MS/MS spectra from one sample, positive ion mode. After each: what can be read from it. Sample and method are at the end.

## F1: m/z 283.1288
[202.090] 53; [192.102] 119 <C11H14NO2+ loss of C2H5NO3>; [183.083] 64; [182.081] 273 <C9H12NO3+>; [177.104] 74; [174.091] 102 <C11H12NO+>; [166.056] 154; [165.054] 1000 <C9H9O3+>; [162.053] 135; [159.074] 60; [152.060] 108; [147.042] 191; [137.079] 113; [136.928] 54; [136.075] 878 <C8H10NO+>; [124.047] 57; [123.044] 289 <C7H7O2+>; [120.079] 143 <C8H10N+>; [119.048] 182 <C8H7O+>; [110.071] 58; [95.050] 59 <C6H7O+>; [91.054] 67 <C7H7+>
-> [M+H]+ of C13H18N2O5; a weak lead is Thr-Tyr, CC(O)C(N)C(=O)NC(Cc1ccc(O)cc1)C(=O)O or something close to it. Observed at 28 s.
Structure candidates for C13H18N2O5 [M+H]+, most likely first: Thr-Tyr, CC(O)C(N)C(=O)NC(Cc1ccc(O)cc1)C(=O)O (58%); CC(OC(=O)C(N)Cc1ccc(O)cc1)C(N)C(=O)O (4%); CC(N)C(O)C(=O)NC(Cc1ccc(O)cc1)C(=O)O (in silico) (3%); not listed (35%)

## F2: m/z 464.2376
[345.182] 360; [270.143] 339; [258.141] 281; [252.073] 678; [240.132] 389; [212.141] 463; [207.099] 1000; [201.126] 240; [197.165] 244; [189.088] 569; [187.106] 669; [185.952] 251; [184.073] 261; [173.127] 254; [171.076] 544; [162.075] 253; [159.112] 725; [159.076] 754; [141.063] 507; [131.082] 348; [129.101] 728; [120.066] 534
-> Candidate ion formulas, none certain: C23H34N3O7+ (91% of fragment height). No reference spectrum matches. Observed at 28 s.

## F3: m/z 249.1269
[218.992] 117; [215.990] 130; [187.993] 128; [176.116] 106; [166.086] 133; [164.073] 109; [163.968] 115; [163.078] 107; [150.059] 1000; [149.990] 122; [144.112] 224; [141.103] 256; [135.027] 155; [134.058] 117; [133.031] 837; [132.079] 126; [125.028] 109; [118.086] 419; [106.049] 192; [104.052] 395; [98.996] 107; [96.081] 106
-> Candidate ion formulas, none certain: C10H21N2O3S+ (76% of fragment height). If right, neutral C10H20N2O3S, [M+H]+. If C10H21N2O3S+: fragment formulas: 166.086 C9H12NO2+, 164.073 C6H14NO2S+, 163.078 C7H15O2S+, 150.059 C5H12NO2S+, 141.103 C7H13N2O+, 135.027 C8H7S+, 134.058 C8H8NO+, 133.031 C5H9O2S+, 132.079 C9H10N+, 118.086 C5H12NO2+, 106.049 C3H8NO3+, 104.052 C4H10NS+, 96.081 C6H10N+. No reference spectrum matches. Observed at 36 s.

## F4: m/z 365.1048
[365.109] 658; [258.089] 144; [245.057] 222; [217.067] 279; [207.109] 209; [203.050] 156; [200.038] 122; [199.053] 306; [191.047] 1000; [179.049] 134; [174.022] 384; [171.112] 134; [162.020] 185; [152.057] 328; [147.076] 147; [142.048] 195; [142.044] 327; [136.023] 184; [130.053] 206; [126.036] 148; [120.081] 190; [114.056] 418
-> Losses from the precursor: C6H10O5 to 203.050. Low-mass fragments fit 120.081 C8H10N+, 114.056 C5H8NO2+. Possible markers: 120.081 (phenylalanine immonium). No confident formula. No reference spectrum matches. Observed at 46 s.

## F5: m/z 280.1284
[246.075] 82; [221.092] 166 <C11H13N2O3+ loss of C2H5NO>; [221.018] 236; [201.074] 218; [200.070] 1000 <C12H10NO2+ loss of CH8N2O2>; [189.103] 94 <C11H13N2O+ loss of C2H5NO3>; [182.060] 498 <C12H8NO+ loss of CH10N2O3>; [175.086] 850 <C10H11N2O+>; [172.076] 464 <C11H10NO+>; [157.064] 185 <C11H9O+>; [154.064] 90 <C11H8N+>; [147.090] 77 <C9H11N2+>; [144.080] 92 <C10H10N+>; [136.074] 93 <C8H10NO+>; [131.049] 137 <C9H7O+>; [130.064] 185 <C9H8N+>; [129.069] 108 <C10H9+>; [120.081] 508 <C8H10N+>; [110.073] 96; [104.108] 125; [103.054] 404 <C8H7+>; [91.054] 113 <C7H7+>
-> Likely asparaginyl-phenylalanine, NC(=O)CC(N)C(=O)NC(Cc1ccccc1)C(=O)O or a close isomer (C13H17N3O4, [M+H]+). Observed at 52 s.
Structure candidates for C13H17N3O4 [M+H]+, most likely first: asparaginyl-phenylalanine, NC(=O)CC(N)C(=O)NC(Cc1ccccc1)C(=O)O (77%); not listed (23%)

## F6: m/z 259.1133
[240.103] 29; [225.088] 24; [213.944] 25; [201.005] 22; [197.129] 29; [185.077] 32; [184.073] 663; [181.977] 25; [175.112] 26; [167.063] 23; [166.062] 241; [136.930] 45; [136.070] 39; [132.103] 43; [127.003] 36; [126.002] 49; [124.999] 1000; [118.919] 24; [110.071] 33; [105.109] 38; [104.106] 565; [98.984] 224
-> The ion is C8H21NO6P+. The selected precursor is its M+1 isotope peak. Observed at 52 s.

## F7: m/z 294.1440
[277.117] 52 <C14H17N2O4+ loss of NH3>; [276.134] 218 <C14H18N3O3+ loss of H2O>; [270.188] 38; [232.100] 40; [231.113] 237 <C13H15N2O2+ loss of CH5NO2>; [230.131] 53; [186.091] 179 <C12H12NO+>; [167.086] 48; [166.085] 320 <C9H12NO2+>; [149.062] 39; [147.114] 63 <C6H15N2O2+>; [136.075] 149 <C8H10NO+>; [132.079] 53 <C9H10N+>; [131.050] 72 <C9H7O+>; [129.102] 48 <C6H13N2O+>; [121.082] 136; [120.080] 1000 <C8H10N+>; [119.076] 45; [119.049] 71 <C8H7O+>; [110.071] 53 <C5H8N3+>; [103.054] 87 <C8H7+>; [91.053] 41 <C7H7+>
-> [M+H]+ of C14H19N3O4; a weak lead is Gln-Phe, NC(=O)CCC(N)C(=O)NC(Cc1ccccc1)C(=O)O or something close to it. Observed at 57 s.
Structure candidates for C14H19N3O4 [M+H]+, most likely first: Gln-Phe, NC(=O)CCC(N)C(=O)NC(Cc1ccccc1)C(=O)O (70%); not listed (30%)

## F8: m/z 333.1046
[333.108] 360 <C14H18N2NaO6+ precursor>; [299.117] 132; [285.090] 192; [220.029] 138; [217.114] 148; [204.064] 132; [201.122] 151; [187.103] 231; [186.166] 151; [185.163] 766; [170.043] 500; [166.051] 177; [160.096] 155 <C7H14NO3+>; [159.090] 1000; [156.078] 171 <C9H11NNa+>; [144.082] 385 <C10H10N+>; [142.086] 199 <C7H12NO2+>; [132.079] 646 <C7H11NNa+>; [130.061] 237 <C7H9NNa+>; [129.102] 144 <C6H13N2O+>; [127.085] 238; [120.064] 209
-> [M+Na]+ of C14H18N2O6, probably Glutamyltyrosine, NC(CCC(=O)NC(Cc1ccc(O)cc1)C(=O)O)C(=O)O. Likely class: Carboxylic acids and derivatives. This ion alone may not settle the call. Observed at 61 s.

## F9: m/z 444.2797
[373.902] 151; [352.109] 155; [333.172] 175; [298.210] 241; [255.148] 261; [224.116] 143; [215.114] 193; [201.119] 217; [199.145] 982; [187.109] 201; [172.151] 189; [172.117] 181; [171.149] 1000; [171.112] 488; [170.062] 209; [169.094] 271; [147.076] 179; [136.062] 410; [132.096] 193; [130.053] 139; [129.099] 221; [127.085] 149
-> No confident formula. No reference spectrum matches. Observed at 81 s.

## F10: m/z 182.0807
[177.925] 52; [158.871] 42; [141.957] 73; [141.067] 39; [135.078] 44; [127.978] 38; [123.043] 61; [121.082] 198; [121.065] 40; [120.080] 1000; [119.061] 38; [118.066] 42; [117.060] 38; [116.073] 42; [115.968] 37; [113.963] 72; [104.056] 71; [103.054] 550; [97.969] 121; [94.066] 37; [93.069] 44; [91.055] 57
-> Candidate ion formulas, none certain: C9H12NO3+ (47% of fragment height). If right, neutral C9H11NO3, [M+H]+. If C9H12NO3+: assigned ions: 123.043 C7H7O2+, 120.080 C8H10N+, 118.066 C8H8N+, 103.054 C8H7+, 93.069 C7H9+, 91.055 C7H7+. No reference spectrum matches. Observed at 84 s.

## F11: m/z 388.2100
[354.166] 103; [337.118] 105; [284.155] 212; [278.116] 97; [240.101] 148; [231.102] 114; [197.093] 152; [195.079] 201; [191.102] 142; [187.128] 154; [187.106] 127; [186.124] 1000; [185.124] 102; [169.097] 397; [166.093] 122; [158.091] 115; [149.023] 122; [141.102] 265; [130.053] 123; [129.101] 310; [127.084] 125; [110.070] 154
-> No confident formula. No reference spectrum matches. Observed at 84 s.

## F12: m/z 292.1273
[226.881] 92; [205.099] 149; [189.072] 335; [188.070] 1000 <C11H10NO2+>; [170.060] 122 <C11H8NO+>; [160.096] 128 <C7H14NO3+>; [159.091] 156 <C10H11N2+>; [158.089] 69; [146.061] 895 <C9H8NO+>; [145.085] 69 <C7H13O3+>; [144.079] 236; [142.064] 108 <C10H8N+>; [136.073] 466; [133.081] 95; [133.048] 70 <C5H9O4+>; [132.082] 181; [120.081] 252 <C8H10N+>; [119.051] 80; [118.062] 89; [115.053] 108 <C9H7+>; [107.049] 94 <C7H7O+>; [103.057] 92
-> [M+H]+ of C14H17N3O4; a weak lead is NC(CO)C(=O)NC(Cc1c[nH]c2ccccc12)C(=O)O or something close to it. Likely class: Carboxylic acids and derivatives. Observed at 90 s.
Structure candidates for C14H17N3O4 [M+H]+, most likely first: NC(CO)C(=O)NC(Cc1c[nH]c2ccccc12)C(=O)O (63%); not listed (37%)

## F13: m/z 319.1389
[284.093] 108; [243.070] 187; [225.064] 154 <C13H9N2O2+ loss of C2H10N2O2>; [221.074] 87; [216.085] 75; [215.084] 115; [206.107] 105; [189.072] 110; [188.069] 1000 <C11H10NO2+>; [182.056] 172 <C7H8N3O3+>; [171.091] 135 <C11H11N2+>; [170.063] 146; [169.076] 252 <C11H9N2+>; [159.092] 378 <C10H11N2+>; [158.083] 104; [154.062] 75; [147.059] 144; [146.059] 496 <C9H8NO+>; [144.080] 276 <C10H10N+>; [132.084] 102; [131.068] 170; [130.064] 478 <C9H8N+>
-> Likely Asn-Trp, NC(=O)CC(N)C(=O)NC(Cc1c[nH]c2ccccc12)C(=O)O or a close isomer (C15H18N4O4, [M+H]+). Observed at 98 s.
Structure candidates for C15H18N4O4 [M+H]+, most likely first: Asn-Trp, NC(=O)CC(N)C(=O)NC(Cc1c[nH]c2ccccc12)C(=O)O (70%); not listed (30%)

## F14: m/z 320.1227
[274.111] 215; [262.084] 107; [225.068] 109; [215.075] 155; [205.098] 137 <C11H13N2O2+>; [188.919] 106; [188.068] 1000; [182.059] 162 <C12H8NO+>; [171.092] 186 <C11H11N2+>; [170.060] 123 <C11H8NO+>; [169.079] 137; [159.090] 229 <C10H11N2+>; [152.991] 116; [146.060] 345 <C9H8NO+>; [144.083] 130; [132.075] 147 <C4H10N3O2+>; [130.065] 120 <C9H8N+>; [120.078] 159; [117.075] 124; [117.058] 113; [115.082] 136; [109.988] 107 <C4NO3+>
-> Best ion formula, uncertain: C15H18N3O5+. Observed at 116 s.
Structure candidates for C15H17N3O5 [M+H]+, most likely first: aspartyltryptophan, NC(CC(=O)O)C(=O)NC(Cc1c[nH]c2ccccc12)C(=O)O (16%); O=C(CCC(=O)NC(Cc1c[nH]c2ccccc12)C(=O)O)NO (10%); NC(CC(=O)NC(Cc1c[nH]c2ccccc12)C(=O)O)C(=O)O (5%); COC(=O)NCC(=O)NC(Cc1c[nH]c2ccccc12)C(=O)O (4%); not listed (65%)

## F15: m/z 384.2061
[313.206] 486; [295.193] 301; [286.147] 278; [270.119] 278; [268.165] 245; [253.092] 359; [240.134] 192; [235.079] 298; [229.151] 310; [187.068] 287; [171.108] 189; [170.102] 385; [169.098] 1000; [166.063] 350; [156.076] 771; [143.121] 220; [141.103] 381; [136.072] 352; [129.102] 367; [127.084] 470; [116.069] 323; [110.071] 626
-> Low-mass fragments fit 141.103 C7H13N2O+, 116.069 C5H10NO2+. No confident formula. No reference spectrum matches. Observed at 117 s.

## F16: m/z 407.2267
[338.182] 172; [294.140] 498; [257.077] 204; [245.093] 435; [233.164] 213 <C14H21N2O+>; [199.068] 283; [175.088] 211 <C10H11N2O+>; [169.066] 191 <C12H9O+>; [165.102] 170 <C9H13N2O+>; [162.023] 375; [153.069] 524 <C12H9+>; [147.076] 758 <C5H11N2O3+>; [145.061] 500 <C5H9N2O3+>; [144.011] 180; [142.065] 187 <C10H8N+>; [136.070] 337 <C3H10N3O3+>; [132.080] 196 <C9H10N+>; [130.049] 577 <C5H8NO3+>; [121.080] 184; [120.080] 1000 <C8H10N+>; [116.016] 266; [101.014] 258
-> Best ion formula, uncertain: C20H31N4O5+. A better scan would help confirm this. Observed at 117 s.
Structure candidates for C20H30N4O5 [M+H]+, most likely first: Phe-Leu-Gln, CC(C)CC(NC(=O)C(N)Cc1ccccc1)C(=O)NC(CCC(N)=O)C(=O)O (15%); Leu-Phe-Gln, CC(C)CC(N)C(=O)NC(Cc1ccccc1)C(=O)NC(CCC(N)=O)C(=O)O (10%); Phe-Ile-Gln, CCC(C)C(NC(=O)C(N)Cc1ccccc1)C(=O)NC(CCC(N)=O)C(=O)O (7%); Ile-Phe-Gln, CCC(C)C(N)C(=O)NC(Cc1ccccc1)C(=O)NC(CCC(N)=O)C(=O)O (7%); not listed (61%)

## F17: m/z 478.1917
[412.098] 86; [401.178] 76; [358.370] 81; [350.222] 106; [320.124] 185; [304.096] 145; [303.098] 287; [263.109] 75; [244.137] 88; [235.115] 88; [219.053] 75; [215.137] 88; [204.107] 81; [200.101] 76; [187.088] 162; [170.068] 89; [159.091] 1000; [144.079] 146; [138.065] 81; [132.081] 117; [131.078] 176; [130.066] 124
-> Low-mass fragments fit 132.081 C9H10N+, 130.066 C9H8N+. No confident formula. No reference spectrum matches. Observed at 121 s.

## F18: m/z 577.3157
[541.299] 151 <C24H41N6O8+ loss of 2 H2O>; [369.204] 157; [357.183] 185 <C13H29N2O9+>; [353.218] 354; [343.233] 287 <C16H31N4O4+>; [341.184] 247; [325.226] 250 <C21H29N2O+>; [306.153] 146; [273.166] 283; [272.161] 798 <C12H22N3O4+>; [255.152] 274; [254.147] 1000; [227.148] 143 <C10H19N4O2+>; [207.099] 752; [203.058] 148; [201.124] 250 <C9H17N2O3+>; [189.087] 186; [187.107] 341 <C8H15N2O3+>; [186.131] 200; [185.127] 548; [159.112] 915 <C7H15N2O2+>; [157.131] 282
-> Likely formula C24H44N6O10 ([M+H]+, ion C24H45N6O10+). Observed at 129 s.

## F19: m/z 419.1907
[355.201] 150; [259.153] 195; [258.160] 486 <C15H20N3O+>; [241.134] 544 <C15H17N2O+>; [233.113] 131 <C9H17N2O5+>; [213.140] 578 <C14H17N2+>; [203.123] 130; [202.120] 137; [201.123] 187 <C9H17N2O3+>; [197.128] 183 <C10H17N2O2+>; [187.147] 158 <C14H19+>; [187.087] 154 <C11H11N2O+>; [186.127] 267 <C13H16N+>; [185.164] 291 <C10H21N2O+>; [170.059] 597 <C11H8NO+>; [159.091] 1000 <C10H11N2+>; [156.076] 139 <C6H10N3O2+>; [144.082] 171; [132.080] 563 <C9H10N+>; [131.081] 135 <C5H11N2O2+>; [130.065] 228 <C9H8N+>; [129.102] 186 <C6H13N2O+>
-> Best ion formula, uncertain: C20H27N4O6+. Observed at 145 s.
Structure candidates for C20H26N4O6 [M+H]+, most likely first: CC(C)C(NC(=O)C(N)Cc1c[nH]c2ccccc12)C(=O)NC(CC(=O)O)C(=O)O (21%); CCCC(NC(=O)C(N)Cc1c[nH]c2ccccc12)C(=O)NC(CC(=O)O)C(=O)O (in silico) (4%); CC(C)C(N)C(=O)NC(Cc1c[nH]c2ccccc12)C(=O)NC(CC(=O)O)C(=O)O (3%); not listed (72%)

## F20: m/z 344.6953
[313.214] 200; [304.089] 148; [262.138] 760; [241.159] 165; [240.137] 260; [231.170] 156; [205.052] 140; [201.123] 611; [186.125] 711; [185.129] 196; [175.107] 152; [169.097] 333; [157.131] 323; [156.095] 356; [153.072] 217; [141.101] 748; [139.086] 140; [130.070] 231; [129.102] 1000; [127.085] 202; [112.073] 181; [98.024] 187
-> Low-mass fragments fit 98.024 C4H4NO2+. No confident formula. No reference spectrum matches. Observed at 147 s.

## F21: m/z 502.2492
[491.198] 59; [466.233] 55 <C21H32N5O7+ loss of 2 H2O>; [275.144] 157; [274.139] 1000 <C11H20N3O5+>; [256.125] 106 <C6H18N5O6+>; [240.133] 55 <C11H18N3O3+>; [229.157] 67 <C16H21O+>; [229.118] 101 <C10H17N2O4+>; [202.123] 73 <C13H16NO+>; [201.123] 441 <C9H17N2O3+>; [197.103] 52; [186.096] 74; [185.091] 341 <C8H13N2O3+>; [184.106] 60 <C8H14N3O2+>; [178.089] 53; [177.087] 277 <C6H13N2O4+>; [158.100] 58; [157.098] 255 <C7H13N2O2+>; [155.082] 57 <C7H11N2O2+>; [147.111] 55; [143.084] 56 <C11H11+>; [136.080] 51
-> Best ion formula, uncertain: C21H36N5O9+. Observed at 157 s.
Structure candidates for C21H35N5O9 [M+H]+, most likely first: CC(NC(=O)C(C)NC(=O)C1CC(O)CN1C(=O)C(CCC(=O)O)NC(=O)C(N)C(C)C)C(=O)O (in silico) (12%); CC(C)CC(NC(=O)C(N)CC(=O)O)C(=O)N1CCCC1C(=O)NCC(=O)NC(C(=O)O)C(C)O (in silico) (3%); not listed (85%)

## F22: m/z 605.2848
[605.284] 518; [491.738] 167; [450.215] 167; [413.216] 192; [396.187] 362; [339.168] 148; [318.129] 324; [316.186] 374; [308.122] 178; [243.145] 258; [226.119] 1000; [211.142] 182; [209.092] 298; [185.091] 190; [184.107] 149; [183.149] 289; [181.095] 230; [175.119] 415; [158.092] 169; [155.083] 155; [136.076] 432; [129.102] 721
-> Candidate ion formulas, none certain: C34H41N2O8+ (93% of fragment height). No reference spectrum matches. Observed at 160 s.

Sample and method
Organism: Mus musculus
Mass spectrometer: maXis
Preparation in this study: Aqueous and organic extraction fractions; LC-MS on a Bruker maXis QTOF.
Extract: aqueous
Study: Mouse dataset
Tags: Mouse
Accession: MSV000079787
